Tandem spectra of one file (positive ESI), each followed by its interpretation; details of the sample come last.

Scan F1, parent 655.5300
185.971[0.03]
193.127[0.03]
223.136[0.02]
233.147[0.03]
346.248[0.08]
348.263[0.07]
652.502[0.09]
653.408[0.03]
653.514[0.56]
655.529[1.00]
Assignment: Tentative composition C42H71O5+. A better scan would help confirm this. Retention 821 s.

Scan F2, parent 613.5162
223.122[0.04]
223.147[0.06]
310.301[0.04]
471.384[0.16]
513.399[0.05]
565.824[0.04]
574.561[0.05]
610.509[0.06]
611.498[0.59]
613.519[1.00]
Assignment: Tentative composition C40H69O4+. A better scan would help confirm this. Retention 847 s.

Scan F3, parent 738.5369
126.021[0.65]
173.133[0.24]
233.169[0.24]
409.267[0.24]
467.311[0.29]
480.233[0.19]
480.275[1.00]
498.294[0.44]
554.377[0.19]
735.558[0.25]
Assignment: No confident match or formula. Retention 834 s.

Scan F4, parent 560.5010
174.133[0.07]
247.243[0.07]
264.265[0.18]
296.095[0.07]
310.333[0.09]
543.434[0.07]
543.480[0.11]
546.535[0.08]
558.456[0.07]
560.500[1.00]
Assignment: Ion formula C36H66NO3+; adduct and structure open. A better scan would help confirm this. Retention 827 s.

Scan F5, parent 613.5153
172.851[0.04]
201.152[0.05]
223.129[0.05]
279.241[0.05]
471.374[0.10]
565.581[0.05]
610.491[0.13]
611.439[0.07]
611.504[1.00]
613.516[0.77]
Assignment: Tentative composition C40H69O4+. A better scan would help confirm this. Retention 844 s.

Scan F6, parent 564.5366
173.093[0.12]
252.263[0.16]
258.159[0.29]
264.267[1.00] "C18H34N+"
265.271[0.18]
282.274[0.23]
528.529[0.12]
546.525[0.72] "C36H68NO2+ (loss of H2O)"
547.528[0.43]
561.501[0.44]
Assignment: Likely the lipid Cer 36:2;O2 (C36H69NO3, [M+H]+). Retention 834 s.

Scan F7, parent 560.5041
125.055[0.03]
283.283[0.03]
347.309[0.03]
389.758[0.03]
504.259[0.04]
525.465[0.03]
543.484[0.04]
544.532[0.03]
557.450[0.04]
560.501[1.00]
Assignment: Tentative composition C36H66NO3+. A better scan would help confirm this. Retention 826 s.

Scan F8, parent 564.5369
264.267[1.00] "C18H34N+"
265.271[0.26]
282.278[0.41] "C18H36NO+"
283.285[0.08]
312.249[0.07]
326.272[0.11]
546.520[0.79] "C36H68NO2+ (loss of H2O)"
547.526[0.29]
561.497[0.28]
562.491[0.09]
Assignment: A weak lead: Cer 36:2;O2, C36H69NO3, [M+H]+. Retention 832 s.

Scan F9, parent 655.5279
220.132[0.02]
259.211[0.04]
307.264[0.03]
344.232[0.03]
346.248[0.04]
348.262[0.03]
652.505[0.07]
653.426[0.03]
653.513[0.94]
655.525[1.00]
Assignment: Tentative composition C42H71O5+. A better scan would help confirm this. Retention 822 s.

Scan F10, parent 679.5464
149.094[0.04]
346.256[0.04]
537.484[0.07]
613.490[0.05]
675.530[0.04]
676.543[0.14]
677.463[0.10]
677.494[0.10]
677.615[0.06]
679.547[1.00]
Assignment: Unassigned. Retention 840 s.

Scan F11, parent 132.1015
86.098[0.76] "C5H12N+ (loss of CH2O2)"
111.020[0.12]
132.102[1.00] "C6H14NO2+ (precursor)"
Assignment: [M+H]+ of C6H13NO2; probably Leucine, CC(C)CC(N)C(=O)O or a near isomer. Retention 837 s.
Possible structures for C6H13NO2 [M+H]+ (probability): Leucine, CC(C)CC(N)C(=O)O, p=72%; Isoleucine, CCC(C)C(N)C(=O)O, p=5%; something else, p=23%

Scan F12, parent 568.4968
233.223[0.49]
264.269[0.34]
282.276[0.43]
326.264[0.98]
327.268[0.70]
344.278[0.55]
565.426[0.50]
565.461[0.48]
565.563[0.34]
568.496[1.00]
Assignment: Tentative composition C34H66NO5+. A better scan would help confirm this. Some main peaks are unassigned, so the spectrum may be mixed. Retention 822 s.

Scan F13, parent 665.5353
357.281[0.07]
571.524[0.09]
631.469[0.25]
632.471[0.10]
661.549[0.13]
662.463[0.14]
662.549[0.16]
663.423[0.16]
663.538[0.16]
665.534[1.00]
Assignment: No annotation. Retention 829 s.

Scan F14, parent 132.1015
86.096[0.63] "C5H12N+ (loss of CH2O2)"
87.101[0.12]
97.009[0.09]
111.020[0.11]
121.971[0.13]
132.102[1.00] "C6H14NO2+ (precursor)"
Assignment: Tentatively Leucine, CC(C)CC(N)C(=O)O or a related isomer (C6H13NO2, [M+H]+). A better scan would help confirm this. Retention 835 s.
Possible structures for C6H13NO2 [M+H]+ (probability): Leucine, CC(C)CC(N)C(=O)O, p=67%; Isoleucine, CCC(C)C(N)C(=O)O, p=4%; something else, p=29%

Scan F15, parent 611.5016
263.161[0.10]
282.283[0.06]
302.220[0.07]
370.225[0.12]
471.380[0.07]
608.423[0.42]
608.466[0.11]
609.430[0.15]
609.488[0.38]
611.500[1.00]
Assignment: Unassigned. Retention 823 s.

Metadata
Species: Mus musculus
MS platform: maXis
Preparation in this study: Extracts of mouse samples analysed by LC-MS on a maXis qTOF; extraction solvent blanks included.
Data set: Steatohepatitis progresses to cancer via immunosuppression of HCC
